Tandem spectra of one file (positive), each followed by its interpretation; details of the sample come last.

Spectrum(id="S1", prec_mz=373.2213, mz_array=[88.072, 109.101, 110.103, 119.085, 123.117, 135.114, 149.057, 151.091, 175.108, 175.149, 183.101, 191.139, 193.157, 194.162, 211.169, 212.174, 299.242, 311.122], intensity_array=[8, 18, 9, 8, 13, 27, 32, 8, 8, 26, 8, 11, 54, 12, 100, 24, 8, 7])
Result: Ion C19H33O7+, likely [M+H]+ of C19H32O7; structure open. Elutes at 3.0 min.
Assigned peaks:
  109.101 = C8H13+
  119.085 = C9H11+
  183.101 = C10H15O3+ (loss of C9H18O4)
  193.157 = C13H21O+ (loss of C6H12O6)
  211.169 = C13H23O2+ (loss of C6H10O5)

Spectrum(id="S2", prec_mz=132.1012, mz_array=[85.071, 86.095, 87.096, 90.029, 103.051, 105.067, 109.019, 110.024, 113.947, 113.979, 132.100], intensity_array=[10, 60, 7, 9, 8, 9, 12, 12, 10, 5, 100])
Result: Composition C6H14NO2+; not identified further. A better scan would help confirm this. Elutes at 3.5 min.

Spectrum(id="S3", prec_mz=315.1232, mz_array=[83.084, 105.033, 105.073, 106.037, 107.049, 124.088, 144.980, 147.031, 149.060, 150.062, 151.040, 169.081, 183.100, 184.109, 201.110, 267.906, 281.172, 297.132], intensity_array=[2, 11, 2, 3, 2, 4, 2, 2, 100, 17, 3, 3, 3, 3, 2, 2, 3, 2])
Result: Ion C18H19O5+, likely [M+H]+ of C18H18O5; structure open. A better scan would help confirm this. Elutes at 3.1 min.
Assigned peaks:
  105.033 = C7H5O+
  149.060 = C9H9O2+ (loss of C9H10O3)
Candidates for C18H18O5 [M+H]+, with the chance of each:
  Diethylene glycol dibenzoate, O=C(OCCOCCOC(=O)c1ccccc1)c1ccccc1: 33%
  other: 67%

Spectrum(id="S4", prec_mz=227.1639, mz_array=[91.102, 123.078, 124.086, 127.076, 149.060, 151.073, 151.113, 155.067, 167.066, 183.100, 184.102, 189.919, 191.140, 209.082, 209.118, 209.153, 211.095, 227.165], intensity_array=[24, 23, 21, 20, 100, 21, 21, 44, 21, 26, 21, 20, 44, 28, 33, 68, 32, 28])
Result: Tentative composition C13H23O3+. Some main peaks are unassigned, so the spectrum may be mixed. Elutes at 2.9 min.

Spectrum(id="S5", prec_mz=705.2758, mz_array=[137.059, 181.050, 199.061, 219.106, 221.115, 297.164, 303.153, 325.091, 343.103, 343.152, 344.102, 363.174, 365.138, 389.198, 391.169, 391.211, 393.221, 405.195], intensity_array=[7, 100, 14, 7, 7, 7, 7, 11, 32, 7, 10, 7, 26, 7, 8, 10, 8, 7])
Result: Tentative composition C35H45O15+. Elutes at 3.6 min.
Assigned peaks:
  137.059 = C8H9O2+
  181.050 = C9H9O4+
  221.115 = C13H17O3+
  325.091 = C15H17O8+
  343.103 = C15H19O9+
  343.152 = C20H23O5+
  344.102 = C22H16O4+•
  363.174 = C27H23O+
  365.138 = C22H21O5+
  389.198 = C15H33O11+
  391.211 = C22H31O6+
  405.195 = C15H33O12+

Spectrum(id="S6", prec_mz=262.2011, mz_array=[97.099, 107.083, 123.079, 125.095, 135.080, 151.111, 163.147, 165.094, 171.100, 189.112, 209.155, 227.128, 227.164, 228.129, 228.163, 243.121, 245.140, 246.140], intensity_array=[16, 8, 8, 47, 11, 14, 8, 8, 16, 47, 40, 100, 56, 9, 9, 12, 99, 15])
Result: Tentative composition C13H28NO4+. A better scan would help confirm this. Some main peaks are unassigned, so the spectrum may be mixed. Elutes at 3.0 min.

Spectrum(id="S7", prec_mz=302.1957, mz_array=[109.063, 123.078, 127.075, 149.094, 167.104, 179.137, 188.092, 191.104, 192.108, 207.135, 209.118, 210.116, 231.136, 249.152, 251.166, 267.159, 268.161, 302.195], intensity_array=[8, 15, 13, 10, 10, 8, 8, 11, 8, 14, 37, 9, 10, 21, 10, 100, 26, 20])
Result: Composition C15H28NO5+; not identified further. A better scan would help confirm this. Elutes at 3.2 min.

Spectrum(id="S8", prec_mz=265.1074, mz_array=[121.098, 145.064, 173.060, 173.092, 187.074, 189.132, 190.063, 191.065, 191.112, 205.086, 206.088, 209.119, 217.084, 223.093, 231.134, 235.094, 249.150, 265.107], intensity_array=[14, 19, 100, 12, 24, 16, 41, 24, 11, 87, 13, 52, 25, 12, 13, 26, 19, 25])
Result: Composition C14H17O5+; not identified further. A better scan would help confirm this. Elutes at 3.2 min.
Assigned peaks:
  145.064 = C10H9O+ (loss of C4H8O4)
  173.060 = C11H9O2+ (loss of C3H8O3)
  187.074 = C12H11O2+ (loss of C2H6O3)
  190.063 = C11H10O3+•
  205.086 = C12H13O3+ (loss of C2H4O2)
  217.084 = C13H13O3+ (loss of CH4O2)
  235.094 = C13H15O4+ (loss of CH2O)
  265.107 = C14H17O5+ (precursor)

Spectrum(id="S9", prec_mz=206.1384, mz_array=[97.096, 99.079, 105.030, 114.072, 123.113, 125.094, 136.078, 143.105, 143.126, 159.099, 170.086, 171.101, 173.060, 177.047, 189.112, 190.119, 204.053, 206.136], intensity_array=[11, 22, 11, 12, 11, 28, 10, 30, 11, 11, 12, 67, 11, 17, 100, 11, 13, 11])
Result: Composition C9H20NO4+; not identified further. Elutes at 3.2 min.

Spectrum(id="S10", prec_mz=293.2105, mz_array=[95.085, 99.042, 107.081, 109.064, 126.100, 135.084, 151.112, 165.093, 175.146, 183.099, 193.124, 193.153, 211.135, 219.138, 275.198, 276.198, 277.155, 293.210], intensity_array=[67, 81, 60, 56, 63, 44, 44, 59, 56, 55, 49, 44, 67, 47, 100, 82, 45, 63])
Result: Tentative composition C18H29O3+. A better scan would help confirm this. Some main peaks are unassigned, so the spectrum may be mixed. Elutes at 3.5 min.

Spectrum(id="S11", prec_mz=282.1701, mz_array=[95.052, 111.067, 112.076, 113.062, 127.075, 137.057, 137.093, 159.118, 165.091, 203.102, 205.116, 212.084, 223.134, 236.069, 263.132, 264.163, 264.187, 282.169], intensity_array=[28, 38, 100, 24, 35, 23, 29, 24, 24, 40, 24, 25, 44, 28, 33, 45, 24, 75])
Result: Ion C15H24NO4+, likely [M+H]+ of C15H23NO4; structure open. Elutes at 3.5 min.

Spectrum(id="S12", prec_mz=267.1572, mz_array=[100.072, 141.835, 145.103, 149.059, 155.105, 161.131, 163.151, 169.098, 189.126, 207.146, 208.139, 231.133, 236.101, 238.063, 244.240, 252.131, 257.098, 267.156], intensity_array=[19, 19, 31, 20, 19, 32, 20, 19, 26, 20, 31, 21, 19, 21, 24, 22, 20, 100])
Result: Tentative composition C13H24NaO4+. Elutes at 3.6 min.

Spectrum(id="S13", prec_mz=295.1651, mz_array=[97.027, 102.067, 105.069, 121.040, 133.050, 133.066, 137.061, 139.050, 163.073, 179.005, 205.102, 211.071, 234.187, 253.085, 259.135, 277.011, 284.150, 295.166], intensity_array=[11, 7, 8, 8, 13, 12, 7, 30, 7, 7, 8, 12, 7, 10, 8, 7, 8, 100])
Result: By mass alone: 105.069 C8H9+. Elutes at 2.9 min.

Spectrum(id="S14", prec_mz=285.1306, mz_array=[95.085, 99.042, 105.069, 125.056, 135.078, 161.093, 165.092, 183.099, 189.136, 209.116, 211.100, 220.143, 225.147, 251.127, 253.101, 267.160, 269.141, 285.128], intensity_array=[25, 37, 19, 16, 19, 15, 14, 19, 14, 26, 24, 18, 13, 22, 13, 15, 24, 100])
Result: Composition C12H22NaO6+; not identified further. Another ion of the same compound would help confirm this. Elutes at 3.1 min.

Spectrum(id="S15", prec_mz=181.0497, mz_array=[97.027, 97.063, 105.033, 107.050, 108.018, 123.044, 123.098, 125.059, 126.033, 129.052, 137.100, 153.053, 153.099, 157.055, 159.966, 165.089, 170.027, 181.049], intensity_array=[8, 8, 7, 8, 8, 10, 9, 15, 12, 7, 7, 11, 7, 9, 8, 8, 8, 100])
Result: Composition C9H9O4+; not identified further. Elutes at 2.9 min.

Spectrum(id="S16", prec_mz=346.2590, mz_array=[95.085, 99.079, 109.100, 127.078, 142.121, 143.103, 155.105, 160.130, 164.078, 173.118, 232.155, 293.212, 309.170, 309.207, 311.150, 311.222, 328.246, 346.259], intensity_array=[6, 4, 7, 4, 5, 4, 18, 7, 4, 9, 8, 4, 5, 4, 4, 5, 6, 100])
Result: Tentative composition C18H36NO5+. Elutes at 3.6 min.

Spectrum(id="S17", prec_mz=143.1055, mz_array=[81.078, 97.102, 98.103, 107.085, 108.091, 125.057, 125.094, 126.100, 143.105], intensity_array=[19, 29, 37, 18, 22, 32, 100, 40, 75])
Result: Precursor loses H2O to 125.094. Elutes at 3.4 min.

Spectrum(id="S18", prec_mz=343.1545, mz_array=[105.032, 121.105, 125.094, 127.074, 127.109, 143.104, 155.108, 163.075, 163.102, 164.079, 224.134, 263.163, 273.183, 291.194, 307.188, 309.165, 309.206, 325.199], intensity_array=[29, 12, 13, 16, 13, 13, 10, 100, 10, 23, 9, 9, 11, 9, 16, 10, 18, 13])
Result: [M+H]+ of C20H22O5; probably Di(propylene glycol) dibenzoate, CC(COCC(C)OC(=O)c1ccccc1)OC(=O)c1ccccc1 or a near isomer. Elutes at 3.6 min.

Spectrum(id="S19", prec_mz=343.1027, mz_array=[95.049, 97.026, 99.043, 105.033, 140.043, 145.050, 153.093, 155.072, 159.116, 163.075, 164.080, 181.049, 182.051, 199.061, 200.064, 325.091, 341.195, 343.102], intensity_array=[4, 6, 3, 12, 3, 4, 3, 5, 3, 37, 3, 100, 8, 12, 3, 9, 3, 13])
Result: Tentatively COc1cc(C(=O)OCC2OC(O)C(O)C(O)C2O)cc(OC)c1O or a related isomer (C15H20O10, [M+H-H2O]+). Likely class: Tannins. Elutes at 2.9 min.
Assigned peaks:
  95.049 = C6H7O+
  105.033 = C7H5O+
  163.075 = C10H11O2+ (loss of C5H8O7)
  181.049 = C9H9O4+ (loss of C6H10O5)
  325.091 = C15H17O8+ (loss of H2O)
  343.102 = C15H19O9+ (precursor)
Candidates, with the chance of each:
  COc1cc(C(=O)OCC2OC(O)C(O)C(O)C2O)cc(OC)c1O as [M+H-H2O]+: 52%
  Benzoic acid + 1O, 2MeO, O-Hex, COc1cc(C(=O)OC2OC(CO)C(O)C(O)C2O)cc(OC)c1O as [M+H-H2O]+: 9%
  COc1cc2cc(OC)c1OC1OC(COC2=O)C(O)C(O)C1O as [M+H]+: 3%
  other: 36%

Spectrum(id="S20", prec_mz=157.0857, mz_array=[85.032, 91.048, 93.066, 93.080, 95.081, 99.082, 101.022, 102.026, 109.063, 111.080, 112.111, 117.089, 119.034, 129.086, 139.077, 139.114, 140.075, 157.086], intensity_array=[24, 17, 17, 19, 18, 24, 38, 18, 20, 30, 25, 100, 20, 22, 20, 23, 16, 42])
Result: Tentative composition C8H13O3+. Some main peaks are unassigned, so the spectrum may be mixed. Elutes at 3.5 min.

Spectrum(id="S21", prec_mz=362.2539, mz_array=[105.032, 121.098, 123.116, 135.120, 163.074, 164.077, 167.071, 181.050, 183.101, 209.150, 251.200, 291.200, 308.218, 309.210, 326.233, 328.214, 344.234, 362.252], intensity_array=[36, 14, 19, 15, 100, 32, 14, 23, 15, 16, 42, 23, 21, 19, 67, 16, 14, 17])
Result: Tentative composition C18H36NO6+. Another ion of the same compound would help confirm this. Elutes at 3.4 min.

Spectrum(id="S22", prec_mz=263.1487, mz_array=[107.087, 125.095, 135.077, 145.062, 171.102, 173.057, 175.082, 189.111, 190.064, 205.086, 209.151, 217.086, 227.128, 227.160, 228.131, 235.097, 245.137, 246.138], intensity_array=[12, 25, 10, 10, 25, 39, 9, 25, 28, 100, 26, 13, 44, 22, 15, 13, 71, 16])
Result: Composition C12H23O6+; not identified further. A better scan would help confirm this. Some main peaks are unassigned, so the spectrum may be mixed. Elutes at 3.1 min.

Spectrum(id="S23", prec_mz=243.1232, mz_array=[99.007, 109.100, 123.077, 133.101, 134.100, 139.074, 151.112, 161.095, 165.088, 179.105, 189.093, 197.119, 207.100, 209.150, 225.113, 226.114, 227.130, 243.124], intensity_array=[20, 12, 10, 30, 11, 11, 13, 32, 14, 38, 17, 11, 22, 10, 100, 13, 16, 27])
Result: Composition C12H19O5+; not identified further. A better scan would help confirm this. Elutes at 3.6 min.

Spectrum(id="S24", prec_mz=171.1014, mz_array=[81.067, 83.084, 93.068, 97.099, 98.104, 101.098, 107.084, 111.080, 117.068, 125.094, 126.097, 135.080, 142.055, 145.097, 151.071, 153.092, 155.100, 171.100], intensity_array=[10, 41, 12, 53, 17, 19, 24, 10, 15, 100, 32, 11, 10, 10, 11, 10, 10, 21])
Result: Composition C9H15O3+; not identified further. A better scan would help confirm this. Elutes at 3.1 min.

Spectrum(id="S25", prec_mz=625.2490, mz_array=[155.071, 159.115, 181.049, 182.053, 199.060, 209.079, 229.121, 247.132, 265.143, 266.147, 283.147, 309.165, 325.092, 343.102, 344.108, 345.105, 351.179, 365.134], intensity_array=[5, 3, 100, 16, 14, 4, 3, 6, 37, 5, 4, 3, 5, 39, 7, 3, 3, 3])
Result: Tentatively COc1cc(C(=O)OCC2OC(OC3CC4(C)COC(C)(C3)C4(O)C=CC(C)=CC(=O)O)C(O)C(O)C2O)cc(OC)c1O or a related isomer (C30H40O14, [M+H]+). Elutes at 3.4 min.
Assigned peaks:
  181.049 = C9H9O4+
  199.060 = C9H11O5+
  247.132 = C15H19O3+
  265.143 = C15H21O4+
  283.147 = C22H19+
  325.092 = C15H17O8+
  343.102 = C15H19O9+
Candidates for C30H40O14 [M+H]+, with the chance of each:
  COc1cc(C(=O)OCC2OC(OC3CC4(C)COC(C)(C3)C4(O)C=CC(C)=CC(=O)O)C(O)C(O)C2O)cc(OC)c1O: 59%
  other: 41%

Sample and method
Species: Homo sapiens
Instrument: maXis
Study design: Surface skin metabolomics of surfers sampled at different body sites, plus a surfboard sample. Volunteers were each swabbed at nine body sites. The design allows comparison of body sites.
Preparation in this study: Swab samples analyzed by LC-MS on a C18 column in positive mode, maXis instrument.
Material: skin swab, eye
Method: C18 column, positive mode, maXis
Dataset: Surferbiome London
MassIVE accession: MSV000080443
